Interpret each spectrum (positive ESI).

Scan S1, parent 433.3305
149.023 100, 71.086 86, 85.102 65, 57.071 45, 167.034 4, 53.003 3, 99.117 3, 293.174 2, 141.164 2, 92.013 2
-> Likely formula C27H44O4 ([M+H]+, ion C27H45O4+). Confidence 0.92. Observed at 50.8 min.
Annotated peaks: 57.071 C4H9+ | 71.086 C5H11+ | 85.102 C6H13+ | 149.023 C8H5O3+ | 167.034 C8H7O4+
Structure candidates for C27H44O4 [M+H]+, most likely first: CC(C)CCCCCCCOC(=O)c1ccccc1C(=O)OCCCCCCC(C)C 0.14 | 2-O-decyl 1-O-nonyl benzene-1,2-dicarboxylate, CCCCCCCCCCOC(=O)c1ccccc1C(=O)OCCCCCCCCC 0.09 | none of these 0.77

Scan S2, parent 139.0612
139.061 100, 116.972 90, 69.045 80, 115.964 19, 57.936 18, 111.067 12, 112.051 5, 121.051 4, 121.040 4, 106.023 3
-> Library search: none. No confident formula. Losses from the precursor: CO to 111.067. Fragments with one fitting formula: 112.051 C4H6N3O+, 111.067 C4H7N4+. Observed at 50.5 min.

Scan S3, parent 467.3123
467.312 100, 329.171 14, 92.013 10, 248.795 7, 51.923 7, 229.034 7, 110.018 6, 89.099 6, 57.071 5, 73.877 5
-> Tentative composition C28H44NaO4+. Observed at 52.8 min.

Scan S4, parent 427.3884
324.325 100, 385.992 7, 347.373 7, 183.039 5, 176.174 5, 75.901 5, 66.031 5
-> Tentative composition C25H51N2O3+. This scan alone may not settle the call. Observed at 52.3 min.

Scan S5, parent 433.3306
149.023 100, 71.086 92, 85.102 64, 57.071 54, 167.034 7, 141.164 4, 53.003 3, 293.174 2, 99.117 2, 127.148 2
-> Likely formula C27H44O4 ([M+H]+, ion C27H45O4+). Likely class: Benzene and substituted derivatives. Confidence 0.92. Observed at 51.4 min.
Annotated peaks: 57.071 C4H9+ | 71.086 C5H11+ | 85.102 C6H13+ | 149.023 C8H5O3+ | 167.034 C8H7O4+
Structure candidates for C27H44O4 [M+H]+, most likely first: CC(C)CCCCCCCOC(=O)c1ccccc1C(=O)OCCCCCCC(C)C 0.14 | 2-O-decyl 1-O-nonyl benzene-1,2-dicarboxylate, CCCCCCCCCCOC(=O)c1ccccc1C(=O)OCCCCCCCCC 0.09 | none of these 0.77

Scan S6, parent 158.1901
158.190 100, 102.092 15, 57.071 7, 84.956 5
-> The ion is C10H24N+. Observed at 50.7 min.

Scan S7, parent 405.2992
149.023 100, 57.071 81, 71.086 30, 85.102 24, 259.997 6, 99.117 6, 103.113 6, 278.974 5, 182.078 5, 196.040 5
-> Likely formula C25H40O4 ([M+H]+, ion C25H41O4+). Likely class: Benzene and substituted derivatives. Confidence 0.97. Observed at 51.6 min.
Annotated peaks: 57.071 C4H9+ | 71.086 C5H11+ | 85.102 C6H13+ | 99.117 C7H15+ | 149.023 C8H5O3+
Structure candidates for C25H40O4 [M+H]+, most likely first: 1-O-heptyl 2-O-(8-methylnonyl) benzene-1,2-dicarboxylate, CCCCCCCOC(=O)c1ccccc1C(=O)OCCCCCCCC(C)C 0.20 | CC(C)CCCCCCCOC(=O)c1ccccc1C(=O)OCCCCC(C)C (in silico) 0.10 | CC(C)CCCCCCOC(=O)c1ccccc1C(=O)OCCCCCC(C)C 0.05 | CCCCCCCCCCOC(=O)c1ccccc1C(=O)OC(C(C)C)C(C)C 0.04 | none of these 0.61

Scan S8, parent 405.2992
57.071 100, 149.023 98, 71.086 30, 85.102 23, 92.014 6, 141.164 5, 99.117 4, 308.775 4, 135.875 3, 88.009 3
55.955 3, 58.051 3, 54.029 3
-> Likely formula C25H40O4 ([M+H]+, ion C25H41O4+). Likely class: Benzene and substituted derivatives. Confidence 0.98. Observed at 50.9 min.
Annotated peaks: 57.071 C4H9+ | 71.086 C5H11+ | 85.102 C6H13+ | 99.117 C7H15+ | 141.164 C10H21+ | 149.023 C8H5O3+
Structure candidates for C25H40O4 [M+H]+, most likely first: 1-O-heptyl 2-O-(8-methylnonyl) benzene-1,2-dicarboxylate, CCCCCCCOC(=O)c1ccccc1C(=O)OCCCCCCCC(C)C 0.20 | CC(C)CCCCCCCOC(=O)c1ccccc1C(=O)OCCCCC(C)C (in silico) 0.10 | CC(C)CCCCCCOC(=O)c1ccccc1C(=O)OCCCCCC(C)C 0.05 | CCCCCCCCCCOC(=O)c1ccccc1C(=O)OC(C(C)C)C(C)C 0.04 | none of these 0.61

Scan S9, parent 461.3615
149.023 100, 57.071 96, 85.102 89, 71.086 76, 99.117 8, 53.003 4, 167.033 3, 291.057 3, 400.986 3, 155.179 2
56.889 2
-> Tentatively CC(C)CCCCCCCCOC(=O)c1ccccc1C(=O)OCCCCCCCC(C)C or a related isomer (C29H48O4, [M+H]+). Likely class: Benzene and substituted derivatives. Confidence 0.51. Observed at 51.6 min.
Annotated peaks: 53.003 C3HO+ | 57.071 C4H9+ | 71.086 C5H11+ | 85.102 C6H13+ | 99.117 C7H15+ | 149.023 C8H5O3+
Structure candidates for C29H48O4 [M+H]+, most likely first: CC(C)CCCCCCCCOC(=O)c1ccccc1C(=O)OCCCCCCCC(C)C 0.16 | 1-O-decyl 2-O-undecyl benzene-1,2-dicarboxylate, CCCCCCCCCCCOC(=O)c1ccccc1C(=O)OCCCCCCCCCC 0.08 | CC(C)CCCCCCCCCCOC(=O)c1ccccc1C(=O)OCCCCCC(C)C 0.05 | 1-O-decyl 2-O-(9-methyldecyl) benzene-1,2-dicarboxylate, CCCCCCCCCCOC(=O)c1ccccc1C(=O)OCCCCCCCCC(C)C 0.04 | 2-O-(8-methylnonyl) 1-O-undecyl benzene-1,2-dicarboxylate, CCCCCCCCCCCOC(=O)c1ccccc1C(=O)OCCCCCCCC(C)C 0.03 | none of these 0.64

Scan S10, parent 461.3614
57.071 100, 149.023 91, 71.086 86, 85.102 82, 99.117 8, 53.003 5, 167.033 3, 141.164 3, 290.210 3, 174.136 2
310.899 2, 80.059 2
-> Tentatively CC(C)CCCCCCCCOC(=O)c1ccccc1C(=O)OCCCCCCCC(C)C or a related isomer (C29H48O4, [M+H]+). Likely class: Benzene and substituted derivatives. Confidence 0.51. Observed at 52.3 min.
Annotated peaks: 53.003 C3HO+ | 57.071 C4H9+ | 71.086 C5H11+ | 85.102 C6H13+ | 99.117 C7H15+ | 149.023 C8H5O3+
Structure candidates for C29H48O4 [M+H]+, most likely first: CC(C)CCCCCCCCOC(=O)c1ccccc1C(=O)OCCCCCCCC(C)C 0.16 | 1-O-decyl 2-O-undecyl benzene-1,2-dicarboxylate, CCCCCCCCCCCOC(=O)c1ccccc1C(=O)OCCCCCCCCCC 0.08 | CC(C)CCCCCCCCCCOC(=O)c1ccccc1C(=O)OCCCCCC(C)C 0.05 | 1-O-decyl 2-O-(9-methyldecyl) benzene-1,2-dicarboxylate, CCCCCCCCCCOC(=O)c1ccccc1C(=O)OCCCCCCCCC(C)C 0.04 | 2-O-(8-methylnonyl) 1-O-undecyl benzene-1,2-dicarboxylate, CCCCCCCCCCCOC(=O)c1ccccc1C(=O)OCCCCCCCC(C)C 0.03 | none of these 0.64

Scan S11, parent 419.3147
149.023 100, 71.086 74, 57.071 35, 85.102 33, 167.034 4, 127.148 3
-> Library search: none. No confident formula. Fragments with one fitting formula: 149.023 C8H5O3+, 85.102 C6H13+. Often a marker: 149.023 (phthalate); isomers are possible. Observed at 52.2 min.

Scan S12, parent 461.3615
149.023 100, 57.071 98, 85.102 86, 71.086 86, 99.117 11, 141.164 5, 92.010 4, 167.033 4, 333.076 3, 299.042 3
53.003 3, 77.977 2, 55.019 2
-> Tentatively CC(C)CCCCCCCCOC(=O)c1ccccc1C(=O)OCCCCCCCC(C)C or a related isomer (C29H48O4, [M+H]+). Likely class: Benzene and substituted derivatives. Confidence 0.51. Observed at 50.8 min.
Annotated peaks: 57.071 C4H9+ | 71.086 C5H11+ | 85.102 C6H13+ | 99.117 C7H15+ | 141.164 C10H21+ | 149.023 C8H5O3+
Structure candidates for C29H48O4 [M+H]+, most likely first: CC(C)CCCCCCCCOC(=O)c1ccccc1C(=O)OCCCCCCCC(C)C 0.16 | 1-O-decyl 2-O-undecyl benzene-1,2-dicarboxylate, CCCCCCCCCCCOC(=O)c1ccccc1C(=O)OCCCCCCCCCC 0.08 | CC(C)CCCCCCCCCCOC(=O)c1ccccc1C(=O)OCCCCCC(C)C 0.05 | 1-O-decyl 2-O-(9-methyldecyl) benzene-1,2-dicarboxylate, CCCCCCCCCCOC(=O)c1ccccc1C(=O)OCCCCCCCCC(C)C 0.04 | 2-O-(8-methylnonyl) 1-O-undecyl benzene-1,2-dicarboxylate, CCCCCCCCCCCOC(=O)c1ccccc1C(=O)OCCCCCCCC(C)C 0.03 | none of these 0.64

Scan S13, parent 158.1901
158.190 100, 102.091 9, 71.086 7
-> The ion is C10H24N+. Observed at 52.1 min.

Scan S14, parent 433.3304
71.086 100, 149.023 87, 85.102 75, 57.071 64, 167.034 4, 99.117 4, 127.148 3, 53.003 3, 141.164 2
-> Likely formula C27H44O4 ([M+H]+, ion C27H45O4+). Likely class: Benzene and substituted derivatives. Confidence 0.92. Observed at 52.0 min.
Annotated peaks: 57.071 C4H9+ | 71.086 C5H11+ | 85.102 C6H13+ | 149.023 C8H5O3+ | 167.034 C8H7O4+
Structure candidates for C27H44O4 [M+H]+, most likely first: CC(C)CCCCCCCOC(=O)c1ccccc1C(=O)OCCCCCCC(C)C 0.14 | 2-O-decyl 1-O-nonyl benzene-1,2-dicarboxylate, CCCCCCCCCCOC(=O)c1ccccc1C(=O)OCCCCCCCCC 0.09 | none of these 0.77

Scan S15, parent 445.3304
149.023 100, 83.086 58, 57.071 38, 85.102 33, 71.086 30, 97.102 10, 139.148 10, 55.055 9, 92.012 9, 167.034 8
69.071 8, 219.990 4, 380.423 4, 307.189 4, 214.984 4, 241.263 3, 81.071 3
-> Likely formula C28H44O4 ([M+H]+, ion C28H45O4+). Confidence 0.86. Observed at 52.8 min.
Annotated peaks: 55.055 C4H7+ | 57.071 C4H9+ | 69.071 C5H9+ | 71.086 C5H11+ | 83.086 C6H11+ | 85.102 C6H13+ | 97.102 C7H13+ | 139.148 C10H19+ | 149.023 C8H5O3+ | 167.034 C8H7O4+

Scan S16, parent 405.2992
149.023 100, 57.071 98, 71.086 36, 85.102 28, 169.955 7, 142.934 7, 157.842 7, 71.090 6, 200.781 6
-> Likely formula C25H40O4 ([M+H]+, ion C25H41O4+). Likely class: Benzene and substituted derivatives. Confidence 0.97. Observed at 52.2 min.
Annotated peaks: 57.071 C4H9+ | 71.086 C5H11+ | 85.102 C6H13+ | 149.023 C8H5O3+
Structure candidates for C25H40O4 [M+H]+, most likely first: 1-O-heptyl 2-O-(8-methylnonyl) benzene-1,2-dicarboxylate, CCCCCCCOC(=O)c1ccccc1C(=O)OCCCCCCCC(C)C 0.20 | CC(C)CCCCCCCOC(=O)c1ccccc1C(=O)OCCCCC(C)C (in silico) 0.10 | CC(C)CCCCCCOC(=O)c1ccccc1C(=O)OCCCCCC(C)C 0.05 | CCCCCCCCCCOC(=O)c1ccccc1C(=O)OC(C(C)C)C(C)C 0.04 | none of these 0.61

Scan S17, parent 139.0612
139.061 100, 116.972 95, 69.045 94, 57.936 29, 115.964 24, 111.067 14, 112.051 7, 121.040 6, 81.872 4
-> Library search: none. No confident formula. Losses from the precursor: CO to 111.067. Fragments with one fitting formula: 112.051 C4H6N3O+, 111.067 C4H7N4+. Observed at 51.7 min.

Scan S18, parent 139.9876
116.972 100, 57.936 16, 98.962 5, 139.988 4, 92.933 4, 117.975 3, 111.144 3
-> Likely inorganic or metal-containing ion. Confidence 0.80. Observed at 52.0 min.

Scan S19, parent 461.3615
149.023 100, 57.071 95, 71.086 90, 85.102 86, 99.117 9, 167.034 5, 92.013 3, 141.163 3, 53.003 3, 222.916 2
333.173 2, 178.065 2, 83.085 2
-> Tentatively CC(C)CCCCCCCCOC(=O)c1ccccc1C(=O)OCCCCCCCC(C)C or a related isomer (C29H48O4, [M+H]+). Likely class: Benzene and substituted derivatives. Confidence 0.51. Observed at 51.2 min.
Annotated peaks: 57.071 C4H9+ | 71.086 C5H11+ | 85.102 C6H13+ | 99.117 C7H15+ | 149.023 C8H5O3+ | 167.034 C8H7O4+
Structure candidates for C29H48O4 [M+H]+, most likely first: CC(C)CCCCCCCCOC(=O)c1ccccc1C(=O)OCCCCCCCC(C)C 0.16 | 1-O-decyl 2-O-undecyl benzene-1,2-dicarboxylate, CCCCCCCCCCCOC(=O)c1ccccc1C(=O)OCCCCCCCCCC 0.08 | CC(C)CCCCCCCCCCOC(=O)c1ccccc1C(=O)OCCCCCC(C)C 0.05 | 1-O-decyl 2-O-(9-methyldecyl) benzene-1,2-dicarboxylate, CCCCCCCCCCOC(=O)c1ccccc1C(=O)OCCCCCCCCC(C)C 0.04 | 2-O-(8-methylnonyl) 1-O-undecyl benzene-1,2-dicarboxylate, CCCCCCCCCCCOC(=O)c1ccccc1C(=O)OCCCCCCCC(C)C 0.03 | none of these 0.64

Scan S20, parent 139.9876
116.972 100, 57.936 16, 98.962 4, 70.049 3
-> Likely inorganic or metal-containing ion. Confidence 0.80. Observed at 50.4 min.

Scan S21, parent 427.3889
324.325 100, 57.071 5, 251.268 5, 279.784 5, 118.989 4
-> Likely formula C25H50N2O3 ([M+H]+, ion C25H51N2O3+). Observed at 52.7 min.

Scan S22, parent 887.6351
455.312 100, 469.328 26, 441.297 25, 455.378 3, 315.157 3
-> Tentative composition C54H88NaO8+. Observed at 51.8 min.

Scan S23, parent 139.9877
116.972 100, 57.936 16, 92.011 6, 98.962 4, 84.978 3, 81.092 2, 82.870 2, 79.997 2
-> Likely inorganic or metal-containing ion. Confidence 0.80. Observed at 51.3 min.

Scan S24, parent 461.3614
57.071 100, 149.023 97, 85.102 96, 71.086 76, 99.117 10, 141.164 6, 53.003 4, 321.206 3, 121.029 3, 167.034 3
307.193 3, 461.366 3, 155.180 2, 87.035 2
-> Tentatively CC(C)CCCCCCCCOC(=O)c1ccccc1C(=O)OCCCCCCCC(C)C or a related isomer (C29H48O4, [M+H]+). Likely class: Benzene and substituted derivatives. Confidence 0.51. Observed at 50.3 min.
Annotated peaks: 57.071 C4H9+ | 71.086 C5H11+ | 85.102 C6H13+ | 99.117 C7H15+ | 141.164 C10H21+ | 149.023 C8H5O3+ | 461.366 C29H49O4+ precursor
Structure candidates for C29H48O4 [M+H]+, most likely first: CC(C)CCCCCCCCOC(=O)c1ccccc1C(=O)OCCCCCCCC(C)C 0.16 | 1-O-decyl 2-O-undecyl benzene-1,2-dicarboxylate, CCCCCCCCCCCOC(=O)c1ccccc1C(=O)OCCCCCCCCCC 0.08 | CC(C)CCCCCCCCCCOC(=O)c1ccccc1C(=O)OCCCCCC(C)C 0.05 | 1-O-decyl 2-O-(9-methyldecyl) benzene-1,2-dicarboxylate, CCCCCCCCCCOC(=O)c1ccccc1C(=O)OCCCCCCCCC(C)C 0.04 | 2-O-(8-methylnonyl) 1-O-undecyl benzene-1,2-dicarboxylate, CCCCCCCCCCCOC(=O)c1ccccc1C(=O)OCCCCCCCC(C)C 0.03 | none of these 0.64

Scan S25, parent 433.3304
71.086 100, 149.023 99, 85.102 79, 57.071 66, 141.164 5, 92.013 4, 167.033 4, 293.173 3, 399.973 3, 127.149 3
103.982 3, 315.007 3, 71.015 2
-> Likely formula C27H44O4 ([M+H]+, ion C27H45O4+). Likely class: Benzene and substituted derivatives. Confidence 0.92. Observed at 50.3 min.
Annotated peaks: 57.071 C4H9+ | 71.086 C5H11+ | 85.102 C6H13+ | 141.164 C10H21+ | 149.023 C8H5O3+
Structure candidates for C27H44O4 [M+H]+, most likely first: CC(C)CCCCCCCOC(=O)c1ccccc1C(=O)OCCCCCCC(C)C 0.14 | 2-O-decyl 1-O-nonyl benzene-1,2-dicarboxylate, CCCCCCCCCCOC(=O)c1ccccc1C(=O)OCCCCCCCCC 0.09 | none of these 0.77

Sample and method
Instrument: Q Exactive
Study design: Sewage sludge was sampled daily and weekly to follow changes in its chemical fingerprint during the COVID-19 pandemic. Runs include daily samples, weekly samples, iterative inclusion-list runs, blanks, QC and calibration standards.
Method: iterative inclusion list acquisition
Material: sewage sludge
Project: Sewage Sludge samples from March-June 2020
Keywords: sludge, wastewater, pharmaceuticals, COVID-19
